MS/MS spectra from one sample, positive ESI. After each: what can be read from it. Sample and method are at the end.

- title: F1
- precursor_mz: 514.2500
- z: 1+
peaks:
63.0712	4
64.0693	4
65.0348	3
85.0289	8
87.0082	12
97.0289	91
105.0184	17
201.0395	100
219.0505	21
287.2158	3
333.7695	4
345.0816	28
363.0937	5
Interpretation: Small ions: 105.0184 C3H5O4+, 97.0289 C5H5O2+, 87.0082 C3H3O3+, 85.0289 C4H5O2+. RT 5.2 min.

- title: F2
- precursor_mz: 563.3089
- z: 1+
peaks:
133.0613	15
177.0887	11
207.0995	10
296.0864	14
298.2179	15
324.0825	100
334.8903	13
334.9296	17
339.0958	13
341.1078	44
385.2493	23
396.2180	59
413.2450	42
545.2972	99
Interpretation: Ion formula probably C27H47O12+. This scan alone may not settle the call. Much of the strong signal is not assigned to this ion. RT 5.6 min.

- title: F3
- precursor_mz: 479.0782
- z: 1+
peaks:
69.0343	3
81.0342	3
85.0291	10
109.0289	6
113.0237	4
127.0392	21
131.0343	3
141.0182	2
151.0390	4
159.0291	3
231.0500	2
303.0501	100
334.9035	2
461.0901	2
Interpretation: Small ions: 127.0392 C6H7O3+, 109.0289 C6H5O2+, 85.0291 C4H5O2+. Candidate ion formulas, none certain: C16H19N2O15+ 0.33. RT 5.6 min.

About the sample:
Organism or sample type: Elettaria cardamomum
MS platform: Orbitrap Fusion
Sample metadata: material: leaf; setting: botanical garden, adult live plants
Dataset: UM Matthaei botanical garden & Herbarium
Tags: Plant peptides
Accession: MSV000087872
